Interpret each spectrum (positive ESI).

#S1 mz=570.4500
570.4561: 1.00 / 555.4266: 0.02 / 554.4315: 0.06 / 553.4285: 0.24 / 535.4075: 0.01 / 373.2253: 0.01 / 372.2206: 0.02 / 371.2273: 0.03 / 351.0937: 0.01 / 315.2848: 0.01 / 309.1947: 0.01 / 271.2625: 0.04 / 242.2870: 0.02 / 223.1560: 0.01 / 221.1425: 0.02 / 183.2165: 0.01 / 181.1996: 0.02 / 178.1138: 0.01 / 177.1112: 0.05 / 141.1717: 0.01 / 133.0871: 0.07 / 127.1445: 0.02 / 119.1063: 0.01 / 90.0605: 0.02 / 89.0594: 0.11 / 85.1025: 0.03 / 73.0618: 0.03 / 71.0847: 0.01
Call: Tentative composition C29H64NO9+. A better scan would help confirm this. Elutes at 2.7 min.
Chance of each structure for C29H60O9 [M+NH4]+: CCCCCCCCCCCCCOCCOCCOCCOCCOCCOCCOCCOCCO: 0.19 | other: 0.81
Annotated peaks: 85.1025 C6H13+ | 89.0594 C4H9O2+ | 119.1063 C6H15O2+ | 133.0871 C6H13O3+ | 177.1112 C8H17O4+ | 271.2625 C17H35O2+ | 371.2273 C16H35O9+ loss of C13H29N | 372.2206 C15H34NO9+ loss of C14H30 | 553.4285 C29H61O9+ loss of NH3 | 570.4561 C29H64NO9+ (precursor)

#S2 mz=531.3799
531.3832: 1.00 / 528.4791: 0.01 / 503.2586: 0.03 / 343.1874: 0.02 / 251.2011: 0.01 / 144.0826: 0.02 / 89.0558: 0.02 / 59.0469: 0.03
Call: Tentative composition C34H52NaO3+. Another ion of the same compound would help confirm this. Elutes at 2.7 min.

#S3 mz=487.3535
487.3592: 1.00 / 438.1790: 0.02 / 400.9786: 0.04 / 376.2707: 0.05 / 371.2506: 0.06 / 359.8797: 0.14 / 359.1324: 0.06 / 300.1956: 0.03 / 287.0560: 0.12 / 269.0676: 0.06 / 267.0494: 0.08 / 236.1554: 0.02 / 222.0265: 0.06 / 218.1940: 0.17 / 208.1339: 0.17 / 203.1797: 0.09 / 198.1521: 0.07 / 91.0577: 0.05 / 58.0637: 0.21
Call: Tentative composition C25H52NaO7+. Another ion of the same compound would help confirm this. Elutes at 2.7 min.

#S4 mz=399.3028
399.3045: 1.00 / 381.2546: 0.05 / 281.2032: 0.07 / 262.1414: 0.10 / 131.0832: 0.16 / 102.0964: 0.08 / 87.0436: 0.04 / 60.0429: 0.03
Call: Low-mass fragments fit 87.0436 C4H7O2+, 60.0429 C2H6NO+. Elutes at 2.8 min.

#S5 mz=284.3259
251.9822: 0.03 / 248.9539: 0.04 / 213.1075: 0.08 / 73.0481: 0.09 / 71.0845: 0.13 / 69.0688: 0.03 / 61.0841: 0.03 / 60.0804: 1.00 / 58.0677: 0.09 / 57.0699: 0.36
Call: Low-mass fragments fit 71.0845 C5H11+, 60.0804 C3H10N+, 57.0699 C4H9+. Elutes at 2.9 min.

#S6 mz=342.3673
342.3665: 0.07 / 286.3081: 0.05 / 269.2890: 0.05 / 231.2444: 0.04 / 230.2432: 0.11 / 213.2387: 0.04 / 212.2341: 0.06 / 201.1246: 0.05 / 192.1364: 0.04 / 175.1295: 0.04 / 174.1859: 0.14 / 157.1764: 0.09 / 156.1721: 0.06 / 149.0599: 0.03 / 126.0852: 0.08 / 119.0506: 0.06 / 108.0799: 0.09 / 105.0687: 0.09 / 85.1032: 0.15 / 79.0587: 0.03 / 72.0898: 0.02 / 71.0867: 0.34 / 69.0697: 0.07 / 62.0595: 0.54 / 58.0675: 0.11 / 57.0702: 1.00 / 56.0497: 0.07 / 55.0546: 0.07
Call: Ion C22H48NO+, likely [M+H]+ of C22H47NO; structure open. Elutes at 2.9 min.
Annotated peaks: 55.0546 C4H7+ | 56.0497 C3H6N+ | 57.0702 C4H9+ | 62.0595 C2H8NO+ | 69.0697 C5H9+ | 71.0867 C5H11+ | 174.1859 C10H24NO+ loss of C12H24 | 286.3081 C18H40NO+ loss of C4H8

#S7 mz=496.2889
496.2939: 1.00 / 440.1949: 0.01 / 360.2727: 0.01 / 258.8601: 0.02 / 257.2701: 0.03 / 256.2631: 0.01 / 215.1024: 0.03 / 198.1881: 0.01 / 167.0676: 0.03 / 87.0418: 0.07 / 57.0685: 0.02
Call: Tentative composition C28H44NNaO3P+. Another ion of the same compound would help confirm this. Elutes at 3.0 min.

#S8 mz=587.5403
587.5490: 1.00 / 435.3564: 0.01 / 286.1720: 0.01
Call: Tentative composition C36H72N2NaO2+. Another ion of the same compound would help confirm this. Elutes at 3.0 min.

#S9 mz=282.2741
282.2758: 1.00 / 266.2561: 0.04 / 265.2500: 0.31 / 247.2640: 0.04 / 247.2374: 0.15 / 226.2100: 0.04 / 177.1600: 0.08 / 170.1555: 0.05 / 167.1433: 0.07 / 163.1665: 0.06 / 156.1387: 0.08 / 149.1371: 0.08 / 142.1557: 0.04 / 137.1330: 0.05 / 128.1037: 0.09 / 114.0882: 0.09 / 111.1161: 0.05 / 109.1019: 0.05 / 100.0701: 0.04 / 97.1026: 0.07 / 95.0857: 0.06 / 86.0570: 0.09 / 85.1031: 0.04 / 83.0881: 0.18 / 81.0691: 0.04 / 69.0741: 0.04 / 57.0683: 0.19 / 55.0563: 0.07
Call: Losses from the precursor: H2O + NH3 to 247.2374, C4H8 to 226.2100. Low-mass fragments fit 57.0683 C4H9+. Elutes at 3.1 min.

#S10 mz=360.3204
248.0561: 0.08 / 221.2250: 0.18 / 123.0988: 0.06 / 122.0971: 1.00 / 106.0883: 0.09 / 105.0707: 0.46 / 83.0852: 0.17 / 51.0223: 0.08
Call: [M+H]+ of C24H41NO; a weak lead is C16 0 N-Acyl 2-phenylethylamine, CCCCCCCCCCCCCCCC(=O)NCCc1ccccc1 or something close to it. Likely class: Fatty Acyls. Elutes at 3.1 min.
Chance of each structure for C24H41NO [M+H]+: C16 0 N-Acyl 2-phenylethylamine, CCCCCCCCCCCCCCCC(=O)NCCc1ccccc1: 0.21 | other: 0.79
Annotated peaks: 51.0223 C4H3+ | 83.0852 C6H11+ | 105.0707 C8H9+ | 122.0971 C8H12N+ | 221.2250 C16H29+ loss of C8H13NO

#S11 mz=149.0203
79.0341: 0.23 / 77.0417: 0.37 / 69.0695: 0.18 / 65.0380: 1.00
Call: Tentative composition C6H6NaO3+. Elutes at 3.1 min.
Chance of each structure for C6H6O3 [M+Na]+: Phloroglucinol, Oc1cc(O)cc(O)c1: 0.27 | other: 0.73
Annotated peaks: 65.0380 C5H5+ loss of CHNaO3

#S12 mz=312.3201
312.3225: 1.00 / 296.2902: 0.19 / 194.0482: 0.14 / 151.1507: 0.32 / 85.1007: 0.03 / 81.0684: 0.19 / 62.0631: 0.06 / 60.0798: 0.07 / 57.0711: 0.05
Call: Low-mass fragments fit 85.1007 C6H13+, 60.0798 C3H10N+, 57.0711 C4H9+. Elutes at 3.2 min.

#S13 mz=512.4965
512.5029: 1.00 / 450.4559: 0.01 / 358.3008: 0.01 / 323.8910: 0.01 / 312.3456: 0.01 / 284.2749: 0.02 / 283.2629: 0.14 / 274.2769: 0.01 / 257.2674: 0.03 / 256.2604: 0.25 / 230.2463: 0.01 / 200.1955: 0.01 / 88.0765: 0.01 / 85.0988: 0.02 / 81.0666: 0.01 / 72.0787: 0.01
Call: Tentative composition C32H66NO3+. A better scan would help confirm this. Elutes at 3.3 min.
Annotated peaks: 256.2604 C16H34NO+ | 283.2629 C18H35O2+ | 512.5029 C32H66NO3+ (precursor)

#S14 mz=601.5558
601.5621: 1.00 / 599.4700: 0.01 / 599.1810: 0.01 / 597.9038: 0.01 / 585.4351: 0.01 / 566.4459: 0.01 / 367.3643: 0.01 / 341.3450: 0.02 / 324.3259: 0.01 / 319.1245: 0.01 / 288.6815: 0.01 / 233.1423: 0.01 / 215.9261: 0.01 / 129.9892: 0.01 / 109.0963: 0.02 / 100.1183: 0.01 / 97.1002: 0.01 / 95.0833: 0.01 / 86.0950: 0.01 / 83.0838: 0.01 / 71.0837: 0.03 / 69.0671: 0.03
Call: Tentative composition C37H74N2NaO2+. Another ion of the same compound would help confirm this. Elutes at 3.4 min.

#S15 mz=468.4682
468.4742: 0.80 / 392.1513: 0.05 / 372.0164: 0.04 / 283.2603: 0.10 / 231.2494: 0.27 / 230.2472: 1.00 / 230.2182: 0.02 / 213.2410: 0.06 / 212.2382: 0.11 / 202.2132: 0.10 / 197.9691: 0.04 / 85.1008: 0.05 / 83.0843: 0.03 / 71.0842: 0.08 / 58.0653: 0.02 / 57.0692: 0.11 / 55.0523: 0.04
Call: Low-mass fragments fit 71.0842 C5H11+, 57.0692 C4H9+. Elutes at 3.6 min.

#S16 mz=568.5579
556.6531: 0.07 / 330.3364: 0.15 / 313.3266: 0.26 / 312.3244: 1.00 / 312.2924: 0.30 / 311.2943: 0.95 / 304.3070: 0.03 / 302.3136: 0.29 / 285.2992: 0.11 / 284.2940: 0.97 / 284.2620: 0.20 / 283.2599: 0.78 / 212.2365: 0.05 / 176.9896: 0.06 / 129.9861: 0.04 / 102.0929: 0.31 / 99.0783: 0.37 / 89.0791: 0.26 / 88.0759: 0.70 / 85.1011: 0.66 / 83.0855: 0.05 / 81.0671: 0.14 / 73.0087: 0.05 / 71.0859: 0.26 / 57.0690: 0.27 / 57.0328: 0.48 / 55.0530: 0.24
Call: Tentative composition C36H74NO3+. A better scan would help confirm this. Elutes at 3.7 min.
Annotated peaks: 55.0530 C4H7+ | 57.0328 C3H5O+ | 57.0690 C4H9+ | 71.0859 C5H11+ | 83.0855 C6H11+ | 85.1011 C6H13+ | 212.2365 C14H30N+ | 283.2599 C18H35O2+ | 284.2940 C18H38NO+ | 311.2943 C20H39O2+ | 312.3244 C20H42NO+ | 330.3364 C20H44NO2+

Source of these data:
Source: Antarctic bacteria
Mass spectrometer: Agilent QTOF
Sample: medium: GYA; treatment: untreated control
Title: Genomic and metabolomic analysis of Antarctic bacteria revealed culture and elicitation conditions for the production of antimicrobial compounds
